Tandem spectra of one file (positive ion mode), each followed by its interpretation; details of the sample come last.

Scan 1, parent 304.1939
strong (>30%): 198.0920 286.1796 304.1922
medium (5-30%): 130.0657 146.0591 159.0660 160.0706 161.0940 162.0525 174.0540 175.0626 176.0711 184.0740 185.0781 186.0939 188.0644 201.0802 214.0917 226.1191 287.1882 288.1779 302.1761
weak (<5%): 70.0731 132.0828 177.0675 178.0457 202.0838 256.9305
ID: Ion formula probably C18H26NO3+. Retention time: 241 s.
Fragment ions: 130.0657 C9H8N+; 146.0591 C9H8NO+; 174.0540 C10H8NO2+; 176.0711 C10H10NO2+; 286.1796 C18H24NO2+ loss of H2O; 304.1922 C18H26NO3+ (precursor)

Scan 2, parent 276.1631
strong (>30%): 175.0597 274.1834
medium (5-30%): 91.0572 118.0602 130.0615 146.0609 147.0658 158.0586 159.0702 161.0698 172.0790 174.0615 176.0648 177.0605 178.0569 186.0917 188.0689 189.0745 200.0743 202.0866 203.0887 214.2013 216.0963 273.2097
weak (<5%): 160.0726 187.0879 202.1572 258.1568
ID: Likely formula C16H21NO3 ([M+H]+, ion C16H22NO3+). Some main peaks are unassigned, so the spectrum may be mixed. Retention time: 241 s.

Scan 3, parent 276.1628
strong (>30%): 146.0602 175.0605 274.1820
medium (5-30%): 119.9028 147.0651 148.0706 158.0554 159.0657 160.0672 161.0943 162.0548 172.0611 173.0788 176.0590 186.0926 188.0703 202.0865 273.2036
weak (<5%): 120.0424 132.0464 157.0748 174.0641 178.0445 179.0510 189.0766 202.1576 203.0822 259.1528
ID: Likely formula C16H21NO3 ([M+H]+, ion C16H22NO3+). Some main peaks are unassigned, so the spectrum may be mixed. Retention time: 243 s.

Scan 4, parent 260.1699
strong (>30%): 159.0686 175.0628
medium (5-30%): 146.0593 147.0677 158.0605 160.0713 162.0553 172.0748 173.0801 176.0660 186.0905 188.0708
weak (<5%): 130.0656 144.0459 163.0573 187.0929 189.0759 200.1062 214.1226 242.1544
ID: Reads as calcium adduct ion (CaC15H26N+). Retention time: 245 s.

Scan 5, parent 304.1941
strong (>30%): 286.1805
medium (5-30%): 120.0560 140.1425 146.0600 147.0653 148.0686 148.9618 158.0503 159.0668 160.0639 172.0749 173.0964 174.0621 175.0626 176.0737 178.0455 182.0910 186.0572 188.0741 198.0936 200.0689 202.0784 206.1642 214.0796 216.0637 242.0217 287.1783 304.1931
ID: The ion is C18H26NO3+. Likely class: Quinolines and derivatives. This scan alone may not settle the call. Retention time: 247 s.
Fragment ions: 140.1425 C9H18N+; 146.0600 C9H8NO+; 172.0749 C11H10NO+; 173.0964 C12H13O+; 286.1805 C18H24NO2+ loss of H2O; 304.1931 C18H26NO3+ (precursor)

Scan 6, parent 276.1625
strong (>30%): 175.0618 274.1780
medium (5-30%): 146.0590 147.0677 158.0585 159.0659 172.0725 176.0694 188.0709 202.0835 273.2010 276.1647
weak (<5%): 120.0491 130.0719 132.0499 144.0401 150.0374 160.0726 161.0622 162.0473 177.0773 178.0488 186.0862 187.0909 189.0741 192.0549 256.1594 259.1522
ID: Likely formula C16H21NO3 ([M+H]+, ion C16H22NO3+). Likely class: Quinolines and derivatives. This scan alone may not settle the call. Retention time: 249 s.
Fragment ions: 146.0590 C9H8NO+; 158.0585 C10H8NO+; 176.0694 C10H10NO2+; 188.0709 C11H10NO2+ loss of C5H12O
Structure candidates, most likely first: 0.13 2-heptyl-1,3-dihydroxyquinolin-4-one, CCCCCCCc1c(O)c(=O)c2ccccc2n1O as [M+H]+; 0.10 1-hydroxy-2-(7-hydroxyheptyl)quinolin-1-ium-4-ol, OCCCCCCCc1cc(O)c2ccccc2[n+]1O as [M+H]+; 0.09 3-hydroxy-2-(7-hydroxyheptyl)-1H-quinolin-4-one, OCCCCCCCc1nc2ccccc2c(O)c1O as [M+H]+ (in silico); 0.68 other

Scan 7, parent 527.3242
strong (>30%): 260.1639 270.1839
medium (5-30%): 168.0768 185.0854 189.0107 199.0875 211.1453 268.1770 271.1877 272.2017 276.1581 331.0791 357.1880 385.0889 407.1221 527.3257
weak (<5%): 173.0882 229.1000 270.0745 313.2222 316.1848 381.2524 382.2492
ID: Tentatively Rha-C10-C10, CCCCCCCC(CC(=O)O)OC(=O)CC(CCCCCCC)OC1OC(C)C(O)C(O)C1O or a related isomer (C26H48O9, [M+Na]+). Retention time: 250 s.
Fragment ions: 381.2524 C18H37O8+
Structure candidates for C26H48O9 [M+Na]+, most likely first: 0.56 Rha-C10-C10, CCCCCCCC(CC(=O)O)OC(=O)CC(CCCCCCC)OC1OC(C)C(O)C(O)C1O; 0.44 other

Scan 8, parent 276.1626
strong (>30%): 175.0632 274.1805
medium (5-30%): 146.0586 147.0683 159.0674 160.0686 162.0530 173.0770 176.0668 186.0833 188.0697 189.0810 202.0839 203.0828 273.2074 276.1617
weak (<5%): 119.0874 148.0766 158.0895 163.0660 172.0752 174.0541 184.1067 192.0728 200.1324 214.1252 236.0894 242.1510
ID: Likely formula C16H21NO3 ([M+H]+, ion C16H22NO3+). Retention time: 251 s.

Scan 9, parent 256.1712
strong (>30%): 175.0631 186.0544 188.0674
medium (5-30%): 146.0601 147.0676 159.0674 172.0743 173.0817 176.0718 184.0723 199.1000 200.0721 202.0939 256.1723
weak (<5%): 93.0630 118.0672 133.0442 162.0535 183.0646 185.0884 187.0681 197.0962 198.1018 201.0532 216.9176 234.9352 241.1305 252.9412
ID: Reads as calcium adduct ion (CaC13H28O2+). Retention time: 252 s.

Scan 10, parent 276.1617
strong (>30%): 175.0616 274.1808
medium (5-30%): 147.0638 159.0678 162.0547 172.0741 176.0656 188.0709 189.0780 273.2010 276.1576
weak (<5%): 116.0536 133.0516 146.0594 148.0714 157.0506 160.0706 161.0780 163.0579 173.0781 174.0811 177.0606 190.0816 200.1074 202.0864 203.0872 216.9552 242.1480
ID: The ion is C16H22NO3+. This scan alone may not settle the call. Some main peaks are unassigned, so the spectrum may be mixed. Retention time: 253 s.

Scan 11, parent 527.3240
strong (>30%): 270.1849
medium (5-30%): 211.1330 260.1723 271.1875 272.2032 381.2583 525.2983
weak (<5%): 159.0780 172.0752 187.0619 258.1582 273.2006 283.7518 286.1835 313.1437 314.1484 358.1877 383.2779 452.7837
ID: Tentatively Rha-C10-C10, CCCCCCCC(CC(=O)O)OC(=O)CC(CCCCCCC)OC1OC(C)C(O)C(O)C1O or a related isomer (C26H48O9, [M+Na]+). Retention time: 254 s.
Fragment ions: 211.1330 C12H19O3+; 381.2583 C20H38NaO5+
Structure candidates for C26H48O9 [M+Na]+, most likely first: 0.57 Rha-C10-C10, CCCCCCCC(CC(=O)O)OC(=O)CC(CCCCCCC)OC1OC(C)C(O)C(O)C1O; 0.43 other

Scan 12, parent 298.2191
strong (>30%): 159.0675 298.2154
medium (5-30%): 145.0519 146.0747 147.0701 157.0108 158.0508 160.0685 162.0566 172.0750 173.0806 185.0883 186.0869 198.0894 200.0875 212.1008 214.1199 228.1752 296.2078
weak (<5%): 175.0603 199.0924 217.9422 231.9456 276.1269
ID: Likely formula C20H27NO ([M+H]+, ion C20H28NO+). Retention time: 255 s.

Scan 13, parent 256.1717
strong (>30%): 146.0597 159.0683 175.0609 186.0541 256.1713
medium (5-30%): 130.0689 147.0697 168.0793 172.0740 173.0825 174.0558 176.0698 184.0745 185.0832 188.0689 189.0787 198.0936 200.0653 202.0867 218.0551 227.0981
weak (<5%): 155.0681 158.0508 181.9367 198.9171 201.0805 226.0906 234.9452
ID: Ion formula probably C17H22NO+. This scan alone may not settle the call. Retention time: 256 s.

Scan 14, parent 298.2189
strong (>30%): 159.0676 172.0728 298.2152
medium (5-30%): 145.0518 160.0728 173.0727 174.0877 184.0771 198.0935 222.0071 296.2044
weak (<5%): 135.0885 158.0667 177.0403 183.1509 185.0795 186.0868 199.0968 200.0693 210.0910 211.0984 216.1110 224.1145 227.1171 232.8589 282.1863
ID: Ion formula probably C20H28NO+. This scan alone may not settle the call. Retention time: 258 s.

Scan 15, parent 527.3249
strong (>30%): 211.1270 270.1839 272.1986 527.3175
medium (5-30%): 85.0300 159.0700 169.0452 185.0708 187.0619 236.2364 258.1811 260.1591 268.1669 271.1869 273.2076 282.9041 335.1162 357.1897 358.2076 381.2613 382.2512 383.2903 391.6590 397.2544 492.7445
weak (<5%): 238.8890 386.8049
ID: Tentatively Rha-C10-C10, CCCCCCCC(CC(=O)O)OC(=O)CC(CCCCCCC)OC1OC(C)C(O)C(O)C1O or a related isomer (C26H48O9, [M+Na]+). This scan alone may not settle the call. Retention time: 258 s.
Fragment ions: 85.0300 C4H5O2+; 169.0452 C6H10NaO4+; 187.0619 C8H11O5+; 273.2076 C15H29O4+; 381.2613 C20H38NaO5+; 527.3175 C26H48NaO9+ (precursor)
Structure candidates for C26H48O9 [M+Na]+, most likely first: 0.52 Rha-C10-C10, CCCCCCCC(CC(=O)O)OC(=O)CC(CCCCCCC)OC1OC(C)C(O)C(O)C1O; 0.48 other

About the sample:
Organism or sample type: Pseudomonas aeruginosa
MS platform: microTOF LC
Genotype: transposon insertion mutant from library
Extract: ethyl acetate/methanol
Strain: PA14
Title: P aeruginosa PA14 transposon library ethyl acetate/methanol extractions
